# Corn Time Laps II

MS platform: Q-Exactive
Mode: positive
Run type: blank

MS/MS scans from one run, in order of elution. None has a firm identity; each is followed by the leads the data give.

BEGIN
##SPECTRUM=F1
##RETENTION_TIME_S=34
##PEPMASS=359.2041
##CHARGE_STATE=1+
m=177.0883 i=999 "C7H9N6+ (loss of C7H18O5)" / m=207.0985 i=345 "C7H15N2O5+ (loss of C7H12N4)" / m=283.1514 i=32
END
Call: Composition C14H27N6O5+; not identified further. Likely class: Organonitrogen compounds.
Structure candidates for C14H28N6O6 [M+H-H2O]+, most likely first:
COCN(CO)c1nc(N(COC)COC)nc(N(COC)COC)n1: 0.30
none of these: 0.70

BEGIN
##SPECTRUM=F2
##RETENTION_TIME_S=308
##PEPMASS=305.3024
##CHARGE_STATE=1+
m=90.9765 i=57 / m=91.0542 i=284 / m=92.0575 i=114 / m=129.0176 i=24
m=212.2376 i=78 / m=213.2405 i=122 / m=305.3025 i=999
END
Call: Likely formula C21H38N ([M]+, ion C21H38N+). Likely class: Benzene and substituted derivatives. What was isolated is the M+1 isotope of that ion.

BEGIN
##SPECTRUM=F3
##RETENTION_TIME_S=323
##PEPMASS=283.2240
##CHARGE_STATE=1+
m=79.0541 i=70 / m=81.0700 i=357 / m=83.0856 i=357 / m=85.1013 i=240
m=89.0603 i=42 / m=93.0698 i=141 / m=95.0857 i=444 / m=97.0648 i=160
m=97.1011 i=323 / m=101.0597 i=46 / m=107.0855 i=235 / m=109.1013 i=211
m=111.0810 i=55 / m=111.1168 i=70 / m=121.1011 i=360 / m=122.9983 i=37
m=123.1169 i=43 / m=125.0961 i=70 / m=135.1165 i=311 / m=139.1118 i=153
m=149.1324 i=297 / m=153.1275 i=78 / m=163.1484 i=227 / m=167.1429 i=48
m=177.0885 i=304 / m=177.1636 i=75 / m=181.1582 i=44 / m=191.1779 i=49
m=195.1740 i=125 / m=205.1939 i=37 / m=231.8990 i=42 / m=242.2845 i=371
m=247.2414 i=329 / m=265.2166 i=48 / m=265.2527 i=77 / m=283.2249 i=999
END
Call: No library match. No formula scored well.

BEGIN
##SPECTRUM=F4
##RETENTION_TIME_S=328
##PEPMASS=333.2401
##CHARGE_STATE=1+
m=80.9480 i=81 / m=85.1009 i=40 "C6H13+" / m=87.0441 i=176 "C4H7O2+" / m=89.0598 i=50
m=91.0543 i=183 "C7H7+" / m=92.0581 i=44 / m=97.0287 i=70 "C5H5O2+" / m=151.0969 i=45
m=158.0771 i=47 / m=241.2710 i=62 / m=265.2166 i=200 "C17H29O2+ (loss of C2H5NaO)" / m=333.2401 i=999 "precursor"
END
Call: Tentative composition C19H34NaO3+. This ion alone may not settle the call.

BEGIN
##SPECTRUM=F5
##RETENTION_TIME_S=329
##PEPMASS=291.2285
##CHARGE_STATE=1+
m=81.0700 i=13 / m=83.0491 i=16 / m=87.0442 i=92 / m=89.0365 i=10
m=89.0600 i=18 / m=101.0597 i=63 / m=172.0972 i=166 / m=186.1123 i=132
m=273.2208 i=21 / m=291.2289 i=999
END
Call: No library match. No formula scored well.

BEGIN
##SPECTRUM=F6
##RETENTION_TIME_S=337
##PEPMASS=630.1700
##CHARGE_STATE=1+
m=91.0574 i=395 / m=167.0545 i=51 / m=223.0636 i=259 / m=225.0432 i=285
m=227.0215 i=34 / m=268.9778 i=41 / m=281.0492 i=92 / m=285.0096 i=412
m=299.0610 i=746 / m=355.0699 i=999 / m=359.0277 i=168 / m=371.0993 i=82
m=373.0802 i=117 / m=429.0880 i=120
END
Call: Reads as siloxane background ion.

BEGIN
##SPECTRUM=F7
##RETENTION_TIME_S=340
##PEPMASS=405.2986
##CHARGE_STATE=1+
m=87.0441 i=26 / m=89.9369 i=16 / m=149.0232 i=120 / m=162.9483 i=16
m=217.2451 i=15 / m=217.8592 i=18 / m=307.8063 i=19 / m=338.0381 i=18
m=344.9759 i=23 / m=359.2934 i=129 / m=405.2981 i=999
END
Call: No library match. Candidate ion formulas, none certain: C25H41O4+ 0.74. The first would be C25H40O4 as [M+H]+. If C25H41O4+: fragments: 359.2934 C24H39O2+, 149.0232 C8H5O3+, 87.0441 C4H7O2+. Mass differences fit CH2O2 to 359.2934.

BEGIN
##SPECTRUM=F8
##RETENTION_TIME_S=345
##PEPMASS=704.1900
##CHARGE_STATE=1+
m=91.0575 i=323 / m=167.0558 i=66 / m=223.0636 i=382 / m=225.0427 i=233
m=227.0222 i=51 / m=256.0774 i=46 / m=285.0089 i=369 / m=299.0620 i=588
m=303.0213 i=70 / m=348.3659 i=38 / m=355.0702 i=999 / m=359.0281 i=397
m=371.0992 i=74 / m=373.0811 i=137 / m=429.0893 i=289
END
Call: Reads as siloxane background ion.

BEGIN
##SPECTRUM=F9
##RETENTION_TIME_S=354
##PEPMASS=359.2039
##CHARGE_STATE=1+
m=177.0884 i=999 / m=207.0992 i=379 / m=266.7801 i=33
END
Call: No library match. No formula scored well.

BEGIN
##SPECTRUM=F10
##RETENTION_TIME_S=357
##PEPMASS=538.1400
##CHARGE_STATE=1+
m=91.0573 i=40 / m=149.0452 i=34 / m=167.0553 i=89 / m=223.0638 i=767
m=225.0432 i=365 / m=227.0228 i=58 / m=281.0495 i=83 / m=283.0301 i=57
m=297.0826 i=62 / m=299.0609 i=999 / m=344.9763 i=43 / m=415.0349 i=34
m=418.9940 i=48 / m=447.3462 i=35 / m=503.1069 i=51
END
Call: Reads as siloxane background ion.

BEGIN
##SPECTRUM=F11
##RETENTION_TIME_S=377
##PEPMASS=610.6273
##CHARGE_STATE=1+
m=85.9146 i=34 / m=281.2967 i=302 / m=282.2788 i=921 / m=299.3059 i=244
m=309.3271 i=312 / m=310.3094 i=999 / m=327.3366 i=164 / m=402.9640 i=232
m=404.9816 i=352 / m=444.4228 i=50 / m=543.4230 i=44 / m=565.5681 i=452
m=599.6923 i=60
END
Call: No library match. Candidate ion formulas, none certain: C38H80N3O2+ 0.09. Mass differences fit C2H7N to 565.5681.

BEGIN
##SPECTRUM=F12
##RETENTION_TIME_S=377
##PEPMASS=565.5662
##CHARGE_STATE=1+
m=281.2946 i=331 "C18H37N2+" / m=282.2786 i=999 "C18H36NO+" / m=299.3050 i=222 "C18H39N2O+" / m=309.3257 i=315 "C20H41N2+"
m=310.3097 i=981 "C20H40NO+" / m=327.3367 i=206 "C20H43N2O+" / m=565.5670 i=147 "precursor"
END
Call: Likely N-[2-(hexadecanoylamino)ethyl]octadecanamide, CCCCCCCCCCCCCCCCCC(=O)NCCNC(=O)CCCCCCCCCCCCCCC or a close isomer (C36H72N2O2, [M+H]+). Likely class: Fatty Acyls.
Structure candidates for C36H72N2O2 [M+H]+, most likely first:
N-[2-(hexadecanoylamino)ethyl]octadecanamide, CCCCCCCCCCCCCCCCCC(=O)NCCNC(=O)CCCCCCCCCCCCCCC: 0.73
none of these: 0.27

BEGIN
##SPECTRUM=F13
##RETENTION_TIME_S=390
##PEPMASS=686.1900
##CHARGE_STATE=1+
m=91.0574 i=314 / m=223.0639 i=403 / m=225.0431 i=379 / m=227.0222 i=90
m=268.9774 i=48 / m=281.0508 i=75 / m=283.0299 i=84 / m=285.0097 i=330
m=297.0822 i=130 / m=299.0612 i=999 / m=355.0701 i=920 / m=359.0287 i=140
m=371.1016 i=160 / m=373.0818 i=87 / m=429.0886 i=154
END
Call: Reads as siloxane background ion.

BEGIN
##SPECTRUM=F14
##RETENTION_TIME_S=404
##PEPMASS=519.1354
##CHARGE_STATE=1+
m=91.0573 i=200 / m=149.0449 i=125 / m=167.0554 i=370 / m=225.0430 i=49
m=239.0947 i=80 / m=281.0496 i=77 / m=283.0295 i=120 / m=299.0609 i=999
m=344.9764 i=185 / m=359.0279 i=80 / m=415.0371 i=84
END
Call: Reads as siloxane background ion.

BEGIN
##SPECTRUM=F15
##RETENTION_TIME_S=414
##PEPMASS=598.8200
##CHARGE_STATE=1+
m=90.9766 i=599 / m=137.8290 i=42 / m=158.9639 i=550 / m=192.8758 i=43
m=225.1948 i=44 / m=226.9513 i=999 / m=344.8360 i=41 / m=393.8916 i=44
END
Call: Reads as inorganic or metal-containing ion.

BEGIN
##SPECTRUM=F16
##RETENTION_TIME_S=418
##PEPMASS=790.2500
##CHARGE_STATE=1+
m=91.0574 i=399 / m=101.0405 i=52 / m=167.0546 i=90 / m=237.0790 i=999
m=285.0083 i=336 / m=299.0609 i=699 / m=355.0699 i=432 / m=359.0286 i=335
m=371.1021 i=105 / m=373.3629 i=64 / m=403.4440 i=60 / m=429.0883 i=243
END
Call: Reads as siloxane background ion.
